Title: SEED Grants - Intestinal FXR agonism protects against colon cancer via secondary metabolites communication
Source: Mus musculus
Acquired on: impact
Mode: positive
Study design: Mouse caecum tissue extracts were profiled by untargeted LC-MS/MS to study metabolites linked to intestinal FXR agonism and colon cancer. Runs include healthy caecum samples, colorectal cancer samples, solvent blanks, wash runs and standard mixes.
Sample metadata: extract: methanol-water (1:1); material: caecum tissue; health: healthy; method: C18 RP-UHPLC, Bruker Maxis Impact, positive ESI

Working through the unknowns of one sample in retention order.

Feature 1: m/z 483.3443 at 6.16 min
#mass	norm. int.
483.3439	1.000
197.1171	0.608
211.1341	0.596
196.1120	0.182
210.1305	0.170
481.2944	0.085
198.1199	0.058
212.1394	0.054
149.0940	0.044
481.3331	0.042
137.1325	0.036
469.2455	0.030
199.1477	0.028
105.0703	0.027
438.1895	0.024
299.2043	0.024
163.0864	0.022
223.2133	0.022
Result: Tentative composition C29H48NaO4+. This scan alone may not settle the call.

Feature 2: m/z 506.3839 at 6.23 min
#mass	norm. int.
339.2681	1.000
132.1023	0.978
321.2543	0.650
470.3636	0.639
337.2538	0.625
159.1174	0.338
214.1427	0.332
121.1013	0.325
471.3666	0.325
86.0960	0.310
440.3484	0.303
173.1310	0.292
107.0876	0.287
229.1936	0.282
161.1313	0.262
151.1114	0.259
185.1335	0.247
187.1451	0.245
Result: Composition C30H52NO5+; not identified further.

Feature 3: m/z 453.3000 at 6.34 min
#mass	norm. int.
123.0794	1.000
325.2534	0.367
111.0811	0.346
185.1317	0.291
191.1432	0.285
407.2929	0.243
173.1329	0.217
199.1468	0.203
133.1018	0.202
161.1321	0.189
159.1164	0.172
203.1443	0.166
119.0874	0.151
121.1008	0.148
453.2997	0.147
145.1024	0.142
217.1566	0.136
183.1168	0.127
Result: Ion C29H41O4+, likely [M+H]+ of C29H40O4; structure open.
Peak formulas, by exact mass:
- m/z 111.0811 C7H11O+
- m/z 121.1008 C9H13+
- m/z 123.0794 C8H11O+
- m/z 133.1018 C10H13+
- m/z 159.1164 C12H15+
- m/z 161.1321 C12H17+
- m/z 173.1329 C13H17+
- m/z 183.1168 C14H15+
- m/z 185.1317 C14H17+
- m/z 191.1432 C13H19O+
- m/z 199.1468 C15H19+
- m/z 407.2929 C28H39O2+ loss of CH2O2
- m/z 453.2997 C29H41O4+ (precursor)

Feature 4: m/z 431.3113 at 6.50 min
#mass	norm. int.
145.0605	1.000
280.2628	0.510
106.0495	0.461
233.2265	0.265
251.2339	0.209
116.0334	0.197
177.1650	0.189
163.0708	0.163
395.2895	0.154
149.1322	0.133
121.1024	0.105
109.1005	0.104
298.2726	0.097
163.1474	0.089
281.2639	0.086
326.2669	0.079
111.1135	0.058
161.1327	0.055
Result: [M+H]+ of C22H42N2O6; a weak lead is N-3-hydroxy-13-methyl-hexadecanoyl glycyl-serine, CC(C)CCCCCCCCCCCC(O)CC(=O)NCC(=O)NC(CO)C(=O)O or something close to it. Likely class: Carboxylic acids and derivatives.
Structure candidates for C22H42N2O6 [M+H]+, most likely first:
- N-3-hydroxy-13-methyl-hexadecanoyl glycyl-serine, CC(C)CCCCCCCCCCCC(O)CC(=O)NCC(=O)NC(CO)C(=O)O 63%
- CCCCCCCCCCCCCCC(O)CC(=O)NCC(=O)NC(CO)C(=O)O (in silico) 4%
- other 33%
Peak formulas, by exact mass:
- m/z 106.0495 C3H8NO3+
- m/z 109.1005 C8H13+
- m/z 116.0334 C4H6NO3+
- m/z 145.0605 C5H9N2O3+
- m/z 149.1322 C11H17+
- m/z 161.1327 C12H17+
- m/z 163.0708 C5H11N2O4+
- m/z 163.1474 C12H19+
- m/z 233.2265 C17H29+
- m/z 280.2628 C18H34NO+
- m/z 298.2726 C18H36NO2+
- m/z 326.2669 C19H36NO3+
- m/z 395.2895 C22H39N2O4+ loss of 2 H2O

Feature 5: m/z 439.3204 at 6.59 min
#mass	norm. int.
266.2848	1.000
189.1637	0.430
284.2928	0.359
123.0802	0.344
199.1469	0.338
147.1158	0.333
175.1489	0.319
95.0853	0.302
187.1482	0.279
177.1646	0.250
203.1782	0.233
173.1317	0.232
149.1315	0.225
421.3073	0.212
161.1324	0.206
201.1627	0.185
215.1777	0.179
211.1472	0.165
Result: Composition C29H43O3+; not identified further.
Peak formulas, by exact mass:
- m/z 95.0853 C7H11+
- m/z 123.0802 C8H11O+
- m/z 147.1158 C11H15+
- m/z 149.1315 C11H17+
- m/z 161.1324 C12H17+
- m/z 173.1317 C13H17+
- m/z 187.1482 C14H19+
- m/z 189.1637 C14H21+
- m/z 199.1469 C15H19+
- m/z 201.1627 C15H21+
- m/z 203.1782 C15H23+
- m/z 211.1472 C16H19+
- m/z 421.3073 C29H41O2+ loss of H2O

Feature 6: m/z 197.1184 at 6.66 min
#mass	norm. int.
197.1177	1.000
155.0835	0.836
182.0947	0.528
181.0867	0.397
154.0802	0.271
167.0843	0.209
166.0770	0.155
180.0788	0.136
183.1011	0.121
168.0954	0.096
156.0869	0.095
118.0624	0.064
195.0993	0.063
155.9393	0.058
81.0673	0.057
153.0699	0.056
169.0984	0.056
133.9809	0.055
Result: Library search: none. No formula scored well. Neutral losses: CH5N to 166.0770. Small ions: 153.0699 C12H9+.

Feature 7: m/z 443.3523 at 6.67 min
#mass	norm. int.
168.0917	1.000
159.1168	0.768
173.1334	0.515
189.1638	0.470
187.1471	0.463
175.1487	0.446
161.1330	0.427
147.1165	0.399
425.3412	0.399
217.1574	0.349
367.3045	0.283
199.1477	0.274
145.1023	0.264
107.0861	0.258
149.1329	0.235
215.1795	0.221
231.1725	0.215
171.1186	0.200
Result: Composition C29H47O3+; not identified further.
Structure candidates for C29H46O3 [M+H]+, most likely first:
- 2alpha,3beta,23-trihydroxy-12,17-dien-28-norursane, CC1CCC2=C(C3=CCC4C5(C)CC(O)C(O)C(C)(CO)C5CCC4(C)C3(C)CC2)C1C 8%
- CC1(C)CCC2C(=O)CC3(C)C(=CCC4C5(C)CCC(O)C(C)(CO)C5CCC43C)C2C1 (in silico) 4%
- other 88%
Peak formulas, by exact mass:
- m/z 107.0861 C8H11+
- m/z 147.1165 C11H15+
- m/z 149.1329 C11H17+
- m/z 159.1168 C12H15+
- m/z 161.1330 C12H17+
- m/z 187.1471 C14H19+
- m/z 189.1638 C14H21+
- m/z 199.1477 C15H19+
- m/z 215.1795 C16H23+
- m/z 217.1574 C15H21O+
- m/z 425.3412 C29H45O2+ loss of H2O

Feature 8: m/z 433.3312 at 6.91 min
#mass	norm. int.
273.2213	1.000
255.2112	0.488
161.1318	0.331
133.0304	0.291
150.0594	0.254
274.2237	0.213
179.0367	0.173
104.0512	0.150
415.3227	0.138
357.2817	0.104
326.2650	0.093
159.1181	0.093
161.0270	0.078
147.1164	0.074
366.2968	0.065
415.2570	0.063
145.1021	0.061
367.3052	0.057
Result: Ion C27H45O4+, likely [M+H]+ of C27H44O4; structure open.
Structure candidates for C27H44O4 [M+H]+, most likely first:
- Barbourgenin, CC1C2C(CC3C4CCC5CC(O)CCC5(C)C4CCC32C)OC12CCC(CO)CO2 15%
- CC1COC(C2(O)OC3CC4C5CCC6CC(O)CCC6(C)C5CCC4(C)C3C2C)C1 11%
- CC1COC2(OC3CC4C5CCC6CC(O)CCC6(C)C5CCC4(C)C3C2C)C(O)C1 9%
- CC1COC2(OC3CC4C5CCC6CC(O)CCC6(C)C5CCC4(C)C3C2C)C1CO 4%
- other 61%
Peak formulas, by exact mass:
- m/z 147.1164 C11H15+
- m/z 161.1318 C12H17+
- m/z 255.2112 C19H27+
- m/z 273.2213 C19H29O+
